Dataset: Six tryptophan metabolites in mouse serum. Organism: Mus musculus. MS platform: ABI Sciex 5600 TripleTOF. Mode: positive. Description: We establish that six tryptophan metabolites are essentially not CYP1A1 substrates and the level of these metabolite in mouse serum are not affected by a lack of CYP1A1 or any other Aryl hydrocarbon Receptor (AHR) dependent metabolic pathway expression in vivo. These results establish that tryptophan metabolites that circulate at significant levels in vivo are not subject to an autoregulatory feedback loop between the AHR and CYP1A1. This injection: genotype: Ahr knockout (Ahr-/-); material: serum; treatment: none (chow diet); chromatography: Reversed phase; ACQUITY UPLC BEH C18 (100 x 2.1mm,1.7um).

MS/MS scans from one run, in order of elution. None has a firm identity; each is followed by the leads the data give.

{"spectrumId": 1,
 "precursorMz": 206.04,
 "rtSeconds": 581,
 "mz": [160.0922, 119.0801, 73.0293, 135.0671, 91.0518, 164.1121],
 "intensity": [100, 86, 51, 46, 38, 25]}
Reads as inorganic or metal-containing ion. A better scan would help confirm this. (p = 0.78)

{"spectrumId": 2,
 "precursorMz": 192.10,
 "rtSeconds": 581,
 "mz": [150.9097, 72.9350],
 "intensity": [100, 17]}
Reads as inorganic or metal-containing ion. A better scan would help confirm this. (p = 0.78)

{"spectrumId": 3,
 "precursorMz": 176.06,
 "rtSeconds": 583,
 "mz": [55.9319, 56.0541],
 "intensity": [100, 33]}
Reads as inorganic or metal-containing ion. A better scan would help confirm this. (p = 0.78)

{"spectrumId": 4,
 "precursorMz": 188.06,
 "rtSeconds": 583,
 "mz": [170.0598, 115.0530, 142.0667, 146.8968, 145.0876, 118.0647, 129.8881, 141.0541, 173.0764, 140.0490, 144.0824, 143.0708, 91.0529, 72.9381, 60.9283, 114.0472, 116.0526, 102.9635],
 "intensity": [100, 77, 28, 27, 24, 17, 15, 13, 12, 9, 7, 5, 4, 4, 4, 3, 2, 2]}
Reads as inorganic or metal-containing ion. A better scan would help confirm this. (p = 0.78)

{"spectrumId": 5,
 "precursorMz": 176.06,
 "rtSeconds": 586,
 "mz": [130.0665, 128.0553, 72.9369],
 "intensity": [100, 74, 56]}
Reads as inorganic or metal-containing ion. A better scan would help confirm this. (p = 0.78)

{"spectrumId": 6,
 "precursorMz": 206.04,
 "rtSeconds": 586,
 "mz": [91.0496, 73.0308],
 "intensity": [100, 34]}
Reads as inorganic or metal-containing ion. A better scan would help confirm this. (p = 0.78)

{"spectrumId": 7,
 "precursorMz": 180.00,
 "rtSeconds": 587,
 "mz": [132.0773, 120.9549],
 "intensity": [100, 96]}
Reads as inorganic or metal-containing ion. A better scan would help confirm this. (p = 0.78)

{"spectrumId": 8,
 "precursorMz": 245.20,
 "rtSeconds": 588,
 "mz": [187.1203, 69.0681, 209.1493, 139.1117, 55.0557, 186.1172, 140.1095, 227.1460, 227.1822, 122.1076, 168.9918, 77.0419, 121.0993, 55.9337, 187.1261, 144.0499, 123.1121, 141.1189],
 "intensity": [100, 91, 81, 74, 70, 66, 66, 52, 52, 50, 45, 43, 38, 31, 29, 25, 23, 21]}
Reads as inorganic or metal-containing ion. A better scan would help confirm this. (p = 0.78)

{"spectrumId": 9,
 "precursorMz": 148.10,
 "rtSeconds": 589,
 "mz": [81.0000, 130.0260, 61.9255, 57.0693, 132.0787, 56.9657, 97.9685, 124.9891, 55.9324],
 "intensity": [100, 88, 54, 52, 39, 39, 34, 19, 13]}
Reads as inorganic or metal-containing ion. A better scan would help confirm this. (p = 0.78)

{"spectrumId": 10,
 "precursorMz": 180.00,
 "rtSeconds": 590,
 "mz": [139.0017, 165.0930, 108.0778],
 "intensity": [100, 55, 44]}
Reads as inorganic or metal-containing ion. A better scan would help confirm this. (p = 0.78)

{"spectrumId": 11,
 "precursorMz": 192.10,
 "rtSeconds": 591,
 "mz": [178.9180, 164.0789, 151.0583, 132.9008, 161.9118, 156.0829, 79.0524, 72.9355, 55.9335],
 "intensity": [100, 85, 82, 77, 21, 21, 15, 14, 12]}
Reads as inorganic or metal-containing ion. A better scan would help confirm this. (p = 0.78)

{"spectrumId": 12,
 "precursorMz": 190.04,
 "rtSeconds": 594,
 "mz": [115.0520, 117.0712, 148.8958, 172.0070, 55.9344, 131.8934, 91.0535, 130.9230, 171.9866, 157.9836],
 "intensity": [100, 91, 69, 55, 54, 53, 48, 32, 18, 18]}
Reads as inorganic or metal-containing ion. A better scan would help confirm this. (p = 0.78)

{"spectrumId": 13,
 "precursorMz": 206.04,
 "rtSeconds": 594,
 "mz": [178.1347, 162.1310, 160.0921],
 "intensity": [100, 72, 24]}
Reads as inorganic or metal-containing ion. A better scan would help confirm this. (p = 0.78)

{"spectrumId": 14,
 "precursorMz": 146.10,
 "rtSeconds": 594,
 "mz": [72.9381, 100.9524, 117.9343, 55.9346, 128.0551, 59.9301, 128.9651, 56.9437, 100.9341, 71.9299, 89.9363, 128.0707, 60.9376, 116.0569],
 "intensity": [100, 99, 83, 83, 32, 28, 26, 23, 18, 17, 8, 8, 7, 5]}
Reads as inorganic or metal-containing ion. (p = 0.80)

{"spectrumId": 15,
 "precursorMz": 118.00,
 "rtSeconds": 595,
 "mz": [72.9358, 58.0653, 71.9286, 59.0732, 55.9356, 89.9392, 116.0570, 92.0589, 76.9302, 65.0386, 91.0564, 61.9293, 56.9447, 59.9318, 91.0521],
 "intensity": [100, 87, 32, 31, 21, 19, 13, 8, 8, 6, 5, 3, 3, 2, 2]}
Reads as inorganic or metal-containing ion. (p = 0.80)
